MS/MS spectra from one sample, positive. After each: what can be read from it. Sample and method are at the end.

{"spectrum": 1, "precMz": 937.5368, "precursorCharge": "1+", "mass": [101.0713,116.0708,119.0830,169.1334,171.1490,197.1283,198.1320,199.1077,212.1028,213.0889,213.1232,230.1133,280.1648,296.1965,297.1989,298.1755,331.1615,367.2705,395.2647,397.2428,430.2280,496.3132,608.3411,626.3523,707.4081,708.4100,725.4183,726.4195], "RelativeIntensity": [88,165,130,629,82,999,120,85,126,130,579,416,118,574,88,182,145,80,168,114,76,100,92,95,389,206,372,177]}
Tentative composition C43H73N10O13+. Retention time: 1.8 min.
Peak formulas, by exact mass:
  101.0713: C4H9N2O+
  116.0708: C5H10NO2+
  169.1334: C9H17N2O+
  171.1490: C9H19N2O+
  197.1283: C10H17N2O2+
  199.1077: C9H15N2O3+
  212.1028: C9H14N3O3+
  213.0889: C10H9N6+
  213.1232: C10H17N2O3+
  230.1133: C9H16N3O4+
  280.1648: C14H22N3O3+
  296.1965: C15H26N3O3+
  298.1755: C14H24N3O4+

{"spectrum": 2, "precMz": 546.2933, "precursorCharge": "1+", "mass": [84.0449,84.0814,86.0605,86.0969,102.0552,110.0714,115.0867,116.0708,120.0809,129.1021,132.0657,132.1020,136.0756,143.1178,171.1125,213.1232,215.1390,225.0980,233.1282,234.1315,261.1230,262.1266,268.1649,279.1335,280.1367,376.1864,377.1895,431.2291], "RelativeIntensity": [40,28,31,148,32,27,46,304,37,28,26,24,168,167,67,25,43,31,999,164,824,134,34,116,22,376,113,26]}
Tentatively CC(N)C(=O)NC(C(=O)N1CCCC1C(=O)NC(Cc1ccc(O)cc1)C(=O)N1CCCC1C(=O)O)C(C)C or a related isomer (C27H39N5O7, [M+H]+). Class: Polypeptides. Retention time: 1.8 min.
Chance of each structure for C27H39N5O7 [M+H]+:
  CC(N)C(=O)NC(C(=O)N1CCCC1C(=O)NC(Cc1ccc(O)cc1)C(=O)N1CCCC1C(=O)O)C(C)C (0.62)
  none of these (0.38)
Peak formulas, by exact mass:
  84.0449: C4H6NO+
  86.0969: C5H12N+
  115.0867: C5H11N2O+
  116.0708: C5H10NO2+
  136.0756: C8H10NO+
  143.1178: C7H15N2O+
  171.1125: C8H15N2O2+
  215.1390: C10H19N2O3+
  233.1282: C13H17N2O2+
  261.1230: C14H17N2O3+
  279.1335: C14H19N2O4+
  376.1864: C19H26N3O5+

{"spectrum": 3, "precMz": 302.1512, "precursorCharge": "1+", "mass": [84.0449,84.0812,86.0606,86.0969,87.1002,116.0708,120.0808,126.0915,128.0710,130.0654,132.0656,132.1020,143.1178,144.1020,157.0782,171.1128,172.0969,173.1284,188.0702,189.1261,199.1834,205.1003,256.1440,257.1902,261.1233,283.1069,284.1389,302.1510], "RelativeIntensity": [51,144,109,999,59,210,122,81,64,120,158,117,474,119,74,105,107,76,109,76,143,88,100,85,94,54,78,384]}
Tentative composition C16H20N3O3+. This ion alone may not settle the call. Retention time: 1.8 min.
Peak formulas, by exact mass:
  84.0449: C4H6NO+
  84.0812: C5H10N+
  86.0606: C4H8NO+
  86.0969: C5H12N+
  116.0708: C5H10NO2+
  120.0808: C8H10N+
  126.0915: C7H12NO+
  128.0710: C6H10NO2+
  130.0654: C9H8N+
  132.0656: C5H10NO3+
  132.1020: C6H14NO2+
  143.1178: C7H15N2O+
  144.1020: C7H14NO2+
  171.1128: C8H15N2O2+
  172.0969: C8H14NO3+
  188.0702: C11H10NO2+
  256.1440: C15H18N3O+ (CH2O2 lost)
  261.1233: C14H17N2O3+ (C2H3N lost)
  284.1389: C16H18N3O2+ (H2O lost)
  302.1510: precursor

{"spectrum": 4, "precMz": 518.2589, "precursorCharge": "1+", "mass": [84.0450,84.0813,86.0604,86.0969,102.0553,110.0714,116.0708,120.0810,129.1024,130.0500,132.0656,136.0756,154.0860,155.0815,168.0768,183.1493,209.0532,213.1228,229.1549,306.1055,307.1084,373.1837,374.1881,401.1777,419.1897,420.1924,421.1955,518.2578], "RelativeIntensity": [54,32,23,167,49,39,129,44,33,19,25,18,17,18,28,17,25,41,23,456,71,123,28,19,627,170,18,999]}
Ion C23H37N5NaO7+, likely [M+Na]+ of C23H37N5O7; structure open. Retention time: 1.9 min.
Chance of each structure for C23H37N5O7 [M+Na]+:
  CC(C)CC(NC(=O)C1CCCN1C(=O)CNC(=O)C1CCC(=O)N1)C(=O)NC(C(=O)O)C(C)C (in silico) (0.06)
  CCC(C)C(NC(=O)C1CCCN1C(=O)CNC(=O)C1CCC(=O)N1)C(=O)NC(C(=O)O)C(C)C (in silico) (0.06)
  none of these (0.88)
Peak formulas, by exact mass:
  84.0450: C4H6NO+
  84.0813: C5H10N+
  86.0969: C5H12N+
  102.0553: C4H8NO2+
  110.0714: C5H8N3+
  116.0708: C5H10NO2+
  120.0810: C8H10N+
  129.1024: C6H13N2O+
  132.0656: C5H10NO3+
  168.0768: C7H10N3O2+
  213.1228: C10H17N2O3+
  373.1837: C17H26N4NaO4+
  419.1897: C18H28N4NaO6+ (C5H9NO lost)
  518.2578: precursor

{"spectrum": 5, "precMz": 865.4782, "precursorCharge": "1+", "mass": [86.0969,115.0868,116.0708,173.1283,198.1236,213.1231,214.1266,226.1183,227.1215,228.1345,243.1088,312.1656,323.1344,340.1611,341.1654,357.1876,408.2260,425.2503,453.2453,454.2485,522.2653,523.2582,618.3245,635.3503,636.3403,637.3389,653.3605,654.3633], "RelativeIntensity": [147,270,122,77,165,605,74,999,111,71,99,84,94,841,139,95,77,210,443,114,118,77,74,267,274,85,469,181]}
Tentative composition C39H65N10O12+. Retention time: 1.9 min.
Peak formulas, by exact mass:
  86.0969: C5H12N+
  115.0868: C5H11N2O+
  116.0708: C5H10NO2+
  173.1283: C8H17N2O2+
  198.1236: C9H16N3O2+
  213.1231: C10H17N2O3+
  226.1183: C10H16N3O3+
  228.1345: C10H18N3O3+
  243.1088: C9H15N4O4+
  408.2260: C20H26N9O+
  523.2582: C17H35N10O9+

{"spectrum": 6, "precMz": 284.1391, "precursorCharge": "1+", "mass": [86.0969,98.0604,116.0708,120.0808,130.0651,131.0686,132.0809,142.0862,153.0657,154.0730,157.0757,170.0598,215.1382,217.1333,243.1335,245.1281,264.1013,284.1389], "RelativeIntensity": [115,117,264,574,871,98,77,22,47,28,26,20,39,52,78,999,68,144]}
Likely cyclo(L-Trp-L-Pro), O=C1NC(Cc2c[nH]c3ccccc23)C(=O)N2CCCC12 or a close isomer (C16H17N3O2, [M+H]+). Class: Carboxylic acids and derivatives. Retention time: 1.9 min.
Chance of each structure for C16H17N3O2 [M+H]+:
  cyclo(L-Trp-L-Pro), O=C1NC(Cc2c[nH]c3ccccc23)C(=O)N2CCCC12 (0.79)
  CC=C1C(=O)NC(Cc2c[nH]c3ccccc23)C(=O)N1C (0.04)
  none of these (0.17)
Peak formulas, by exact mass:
  86.0969: C5H12N+
  98.0604: C5H8NO+
  116.0708: C5H10NO2+
  120.0808: C8H10N+
  130.0651: C9H8N+
  132.0809: C9H10N+
  153.0657: C7H9N2O2+
  217.1333: C13H17N2O+ (C3HNO lost)
  245.1281: C14H17N2O2+ (C2HN lost)
  284.1389: precursor

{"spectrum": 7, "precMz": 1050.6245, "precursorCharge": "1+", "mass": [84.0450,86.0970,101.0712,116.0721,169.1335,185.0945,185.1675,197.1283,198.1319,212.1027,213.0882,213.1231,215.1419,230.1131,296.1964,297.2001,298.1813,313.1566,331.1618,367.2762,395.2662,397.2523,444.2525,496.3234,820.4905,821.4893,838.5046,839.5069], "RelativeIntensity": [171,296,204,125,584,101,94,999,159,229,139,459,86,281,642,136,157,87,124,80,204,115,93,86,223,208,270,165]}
Low-mass fragments fit 169.1335 C9H17N2O+, 101.0712 C4H9N2O+, 86.0970 C5H12N+, 84.0450 C4H6NO+. Commonly read as 86.0970 (leucine or isoleucine immonium), 84.0450 (glutamate or glutamine fragment), though other structures fit. Retention time: 1.9 min.

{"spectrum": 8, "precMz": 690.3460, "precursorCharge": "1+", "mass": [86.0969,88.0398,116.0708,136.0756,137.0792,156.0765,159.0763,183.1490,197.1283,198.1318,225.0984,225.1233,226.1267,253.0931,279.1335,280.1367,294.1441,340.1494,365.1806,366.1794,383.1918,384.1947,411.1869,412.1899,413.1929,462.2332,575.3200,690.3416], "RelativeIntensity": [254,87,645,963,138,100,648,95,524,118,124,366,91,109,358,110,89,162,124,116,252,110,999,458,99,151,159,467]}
Ion C30H49N7NaO10+, likely [M+Na]+ of C30H49N7O10; structure open. This ion alone may not settle the call. Retention time: 1.9 min.
Peak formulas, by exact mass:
  86.0969: C5H12N+
  88.0398: C3H6NO2+
  116.0708: C5H10NO2+
  136.0756: C8H10NO+
  156.0765: C6H10N3O2+
  159.0763: C6H11N2O3+
  183.1490: C10H19N2O+
  197.1283: C10H17N2O2+
  225.0984: C9H13N4O3+
  225.1233: C11H17N2O3+
  253.0931: C10H13N4O4+
  366.1794: C19H25N3NaO3+
  411.1869: C18H27N4O7+
  575.3200: C28H43N6O7+
  690.3416: precursor

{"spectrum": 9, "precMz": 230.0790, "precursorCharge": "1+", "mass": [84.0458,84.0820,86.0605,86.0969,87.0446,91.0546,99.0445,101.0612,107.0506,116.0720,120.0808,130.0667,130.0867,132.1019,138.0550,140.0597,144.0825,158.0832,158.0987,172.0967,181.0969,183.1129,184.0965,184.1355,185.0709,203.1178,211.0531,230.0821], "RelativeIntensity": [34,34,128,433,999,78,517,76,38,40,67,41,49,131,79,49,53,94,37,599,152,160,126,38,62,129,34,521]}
Losses from the precursor: H3PO4 to 132.1019. Low-mass fragments fit 138.0550 C7H8NO2+, 132.1019 C6H14NO2+, 120.0808 C8H10N+, 99.0445 C5H7O2+, 91.0546 C7H7+, 87.0446 C4H7O2+, 86.0969 C5H12N+, 86.0605 C4H8NO+. Commonly read as 86.0969 (leucine or isoleucine immonium), though other structures fit. Retention time: 1.9 min.

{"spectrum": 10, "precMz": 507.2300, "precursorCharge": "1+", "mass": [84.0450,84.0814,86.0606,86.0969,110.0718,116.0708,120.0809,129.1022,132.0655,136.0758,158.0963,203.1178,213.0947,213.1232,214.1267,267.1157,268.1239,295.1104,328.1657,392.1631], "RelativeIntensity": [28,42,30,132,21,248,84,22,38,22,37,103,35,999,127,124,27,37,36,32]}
Ranked ion formulas (unconfirmed): C29H35N2O4S+, score 0.12. Low-mass fragments fit 120.0809 C8H10N+, 116.0708 C5H10NO2+, 86.0969 C5H12N+. Retention time: 1.9 min.

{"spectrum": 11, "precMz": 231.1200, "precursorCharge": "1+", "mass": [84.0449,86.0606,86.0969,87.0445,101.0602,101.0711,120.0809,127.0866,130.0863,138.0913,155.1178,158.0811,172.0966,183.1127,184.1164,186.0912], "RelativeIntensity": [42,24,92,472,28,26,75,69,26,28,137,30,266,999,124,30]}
Low-mass fragments fit 172.0966 C8H14NO3+, 155.1178 C8H15N2O+, 127.0866 C6H11N2O+, 120.0809 C8H10N+. Retention time: 1.8 min.

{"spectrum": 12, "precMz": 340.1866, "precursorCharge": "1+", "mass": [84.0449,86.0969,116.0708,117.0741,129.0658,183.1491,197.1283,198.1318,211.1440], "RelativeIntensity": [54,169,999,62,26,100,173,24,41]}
Tentatively CCC(C)C(NC(=O)C1CCC(=O)N1)C(=O)N1CCCC1C(=O)O or a related isomer (C16H25N3O5, [M+H]+). Retention time: 1.8 min.
Chance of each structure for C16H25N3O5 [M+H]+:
  CCC(C)C(NC(=O)C1CCC(=O)N1)C(=O)N1CCCC1C(=O)O (0.58)
  CC(C)CC(NC(=O)C1CCC(=O)N1)C(=O)N1CCCC1C(=O)O (0.11)
  none of these (0.31)
Peak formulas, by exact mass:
  84.0449: C4H6NO+
  86.0969: C5H12N+
  116.0708: C5H10NO2+
  183.1491: C10H19N2O+
  197.1283: C10H17N2O2+
  211.1440: C11H19N2O2+

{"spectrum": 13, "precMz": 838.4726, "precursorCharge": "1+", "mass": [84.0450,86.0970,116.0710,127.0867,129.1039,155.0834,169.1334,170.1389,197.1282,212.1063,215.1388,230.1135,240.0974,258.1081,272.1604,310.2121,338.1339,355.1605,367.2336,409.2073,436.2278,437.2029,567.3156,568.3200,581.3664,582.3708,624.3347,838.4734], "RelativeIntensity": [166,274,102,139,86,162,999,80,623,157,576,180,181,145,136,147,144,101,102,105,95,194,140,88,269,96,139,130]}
Low-mass fragments fit 169.1334 C9H17N2O+, 127.0867 C6H11N2O+, 116.0710 C5H10NO2+, 86.0970 C5H12N+, 84.0450 C4H6NO+. Commonly read as 86.0970 (leucine or isoleucine immonium), 84.0450 (glutamate or glutamine fragment), though other structures fit. Retention time: 1.9 min.

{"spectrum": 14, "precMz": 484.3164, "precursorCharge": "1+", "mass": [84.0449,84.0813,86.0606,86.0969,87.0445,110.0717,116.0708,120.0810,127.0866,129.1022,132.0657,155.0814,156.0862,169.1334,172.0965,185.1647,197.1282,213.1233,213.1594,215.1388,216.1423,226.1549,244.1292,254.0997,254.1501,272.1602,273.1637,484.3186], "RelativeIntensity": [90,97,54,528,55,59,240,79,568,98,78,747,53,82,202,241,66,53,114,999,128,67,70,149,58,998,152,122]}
Ranked ion formulas (unconfirmed): C28H42N3O4+, score 0.72. The first would be C28H41N3O4 as [M+H]+. If C28H42N3O4+: peaks explained: 272.1602 C12H22N3O4+, 254.1501 C12H20N3O3+, 244.1292 C10H18N3O4+, 226.1549 C11H20N3O2+, 215.1388 C10H19N2O3+, 213.1594 C11H21N2O2+, 213.1233 C10H17N2O3+, 197.1282 C10H17N2O2+, 185.1647 C10H21N2O+, 172.0965 C8H14NO3+, 169.1334 C9H17N2O+, 155.0814 C7H11N2O2+, 132.0657 C5H10NO3+, 129.1022 C6H13N2O+, 127.0866 C6H11N2O+, 120.0810 C8H10N+, 116.0708 C5H10NO2+, 110.0717 C5H8N3+, 87.0445 C4H7O2+, 86.0969 C5H12N+, 86.0606 C4H8NO+, 84.0813 C5H10N+, 84.0449 C4H6NO+. Retention time: 1.8 min.

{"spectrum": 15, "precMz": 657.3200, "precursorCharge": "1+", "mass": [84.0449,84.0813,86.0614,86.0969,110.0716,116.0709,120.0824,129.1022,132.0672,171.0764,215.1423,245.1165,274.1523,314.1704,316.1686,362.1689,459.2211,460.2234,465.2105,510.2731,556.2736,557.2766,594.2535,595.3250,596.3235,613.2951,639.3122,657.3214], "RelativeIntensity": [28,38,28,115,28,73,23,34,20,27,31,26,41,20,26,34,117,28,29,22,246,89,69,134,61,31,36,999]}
Ion C30H46N6NaO9+, likely [M+Na]+ of C30H46N6O9; structure open. Retention time: 1.8 min.
Chance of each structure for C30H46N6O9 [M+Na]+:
  CCC(C)C(NC(=O)C1CCCN1C(=O)C1CCC(=O)N1)C(=O)N1CCCC1C(=O)N1CCCC1C(=O)NC(C(=O)O)C(C)O (in silico) (0.07)
  CC(C)CC(NC(=O)C1CCCN1C(=O)C1CCC(=O)N1)C(=O)N1CCCC1C(=O)N1CCCC1C(=O)NC(C(=O)O)C(C)O (in silico) (0.05)
  none of these (0.88)
Peak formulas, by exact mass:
  84.0449: C4H6NO+
  84.0813: C5H10N+
  86.0969: C5H12N+
  110.0716: C5H8N3+
  116.0709: C5H10NO2+
  129.1022: C6H13N2O+
  171.0764: C7H11N2O3+
  215.1423: C15H19O+
  245.1165: C15H17O3+
  274.1523: C13H21N3NaO2+
  314.1704: C14H24N3O5+
  316.1686: C22H22NO+
  362.1689: C16H25N3NaO5+
  556.2736: C26H39N5NaO7+
  613.2951: C28H42N6NaO8+ (C2H4O lost)
  639.3122: C30H44N6NaO8+ (H2O lost)
  657.3214: precursor

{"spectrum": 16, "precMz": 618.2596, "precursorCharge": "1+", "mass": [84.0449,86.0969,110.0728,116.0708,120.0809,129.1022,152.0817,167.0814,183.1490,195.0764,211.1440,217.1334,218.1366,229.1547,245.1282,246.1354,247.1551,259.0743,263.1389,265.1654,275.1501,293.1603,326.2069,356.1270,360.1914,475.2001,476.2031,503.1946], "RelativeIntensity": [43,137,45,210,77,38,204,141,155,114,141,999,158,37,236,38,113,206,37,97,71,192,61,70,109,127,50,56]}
Tentative composition C29H40N5O8S+. This ion alone may not settle the call. Retention time: 1.9 min.
Peak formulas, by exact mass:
  84.0449: C4H6NO+
  86.0969: C5H12N+
  116.0708: C5H10NO2+
  120.0809: C8H10N+
  152.0817: C7H10N3O+
  167.0814: C8H11N2O2+
  183.1490: C10H19N2O+
  195.0764: C9H11N2O3+
  211.1440: C11H19N2O2+
  217.1334: C13H17N2O+
  245.1282: C14H17N2O2+
  259.0743: C10H15N2O4S+
  326.2069: C16H28N3O4+
  356.1270: C15H22N3O5S+
  475.2001: C23H31N4O5S+

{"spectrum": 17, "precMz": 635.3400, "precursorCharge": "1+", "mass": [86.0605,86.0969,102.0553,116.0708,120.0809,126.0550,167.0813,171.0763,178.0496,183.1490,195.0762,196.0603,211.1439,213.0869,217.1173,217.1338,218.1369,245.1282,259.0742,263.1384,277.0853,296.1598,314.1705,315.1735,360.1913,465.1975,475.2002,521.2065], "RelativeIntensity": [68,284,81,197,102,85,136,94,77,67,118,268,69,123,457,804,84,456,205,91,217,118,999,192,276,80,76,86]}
Ion C30H47N6O9+, likely [M+H]+ of C30H46N6O9; structure open. Retention time: 1.8 min.
Chance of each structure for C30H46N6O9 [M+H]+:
  CC(C)CC(NC(=O)C1CCCN1C(=O)C1CCC(=O)N1)C(=O)N1CCCC1C(=O)N1CCCC1C(=O)NC(C(=O)O)C(C)O (in silico) (0.10)
  CCC(C)C(NC(=O)C1CCCN1C(=O)C1CCC(=O)N1)C(=O)N1CCCC1C(=O)N1CCCC1C(=O)NC(C(=O)O)C(C)O (in silico) (0.03)
  none of these (0.87)
Peak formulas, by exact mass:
  86.0605: C4H8NO+
  86.0969: C5H12N+
  102.0553: C4H8NO2+
  116.0708: C5H10NO2+
  120.0809: C8H10N+
  126.0550: C6H8NO2+
  167.0813: C8H11N2O2+
  171.0763: C7H11N2O3+
  178.0496: C9H8NO3+
  183.1490: C10H19N2O+
  195.0762: C9H11N2O3+
  196.0603: C9H10NO4+
  211.1439: C11H19N2O2+
  213.0869: C9H13N2O4+
  217.1338: C13H17N2O+
  245.1282: C14H17N2O2+
  259.0742: C16H9N3O+•
  263.1384: C14H19N2O3+
  277.0853: C18H13O3+
  296.1598: C14H22N3O4+
  314.1705: C14H24N3O5+
  360.1913: C19H26N3O4+
  465.1975: C21H29N4O8+

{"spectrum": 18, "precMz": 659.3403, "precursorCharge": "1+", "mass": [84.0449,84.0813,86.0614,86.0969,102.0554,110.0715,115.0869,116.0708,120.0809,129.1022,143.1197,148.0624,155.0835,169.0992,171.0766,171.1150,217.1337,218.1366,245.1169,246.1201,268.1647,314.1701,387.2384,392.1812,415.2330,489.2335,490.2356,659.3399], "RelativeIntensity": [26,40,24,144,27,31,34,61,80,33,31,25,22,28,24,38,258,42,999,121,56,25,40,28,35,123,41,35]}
Ion C32H47N6O9+, likely [M+H]+ of C32H46N6O9; structure open. A better scan would help confirm this. Retention time: 1.8 min.
Chance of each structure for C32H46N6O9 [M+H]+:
  CC(N)C(=O)N1CCCC1C(=O)NC(Cc1ccccc1)C(=O)N1CCCC1C(=O)NC(CCC(=O)O)C(=O)NC(C(=O)O)C(C)C (in silico) (0.17)
  none of these (0.83)
Peak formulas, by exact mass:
  86.0969: C5H12N+
  116.0708: C5H10NO2+
  120.0809: C8H10N+
  217.1337: C13H17N2O+
  245.1169: C15H17O3+
  268.1647: C13H22N3O3+
  489.2335: C24H33N4O7+
  659.3399: precursor

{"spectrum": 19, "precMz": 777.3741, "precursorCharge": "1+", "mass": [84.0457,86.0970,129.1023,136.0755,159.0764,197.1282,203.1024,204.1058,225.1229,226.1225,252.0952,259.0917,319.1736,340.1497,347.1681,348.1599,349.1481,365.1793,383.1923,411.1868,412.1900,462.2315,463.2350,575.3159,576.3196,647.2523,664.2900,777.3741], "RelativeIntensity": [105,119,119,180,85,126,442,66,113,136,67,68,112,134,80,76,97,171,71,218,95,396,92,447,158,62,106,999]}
Ion C33H54N8NaO12+, likely [M+Na]+ of C33H54N8O12; structure open. This ion alone may not settle the call. Retention time: 1.8 min.
Peak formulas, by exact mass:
  86.0970: C5H12N+
  129.1023: C6H13N2O+
  136.0755: C8H10NO+
  159.0764: C6H11N2O3+
  197.1282: C10H17N2O2+
  225.1229: C11H17N2O3+
  226.1225: C15H16NO+
  252.0952: C9H15N3NaO4+
  647.2523: C28H40N4NaO12+
  664.2900: C27H43N7NaO11+
  777.3741: precursor

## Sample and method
Source: Rothia sp.
Mass spectrometer: Q-Exactive
Preparation in this study: Methanol extracts of Rothia isolates analysed by non-targeted LC-MS/MS on a Q-Exactive.
Extract: methanol
Strain: isolate 4
Data set: Rothia Isolates
Keywords: Metabolic profile, Rothia, Valinomycin, non-targeted LC-MS/MS
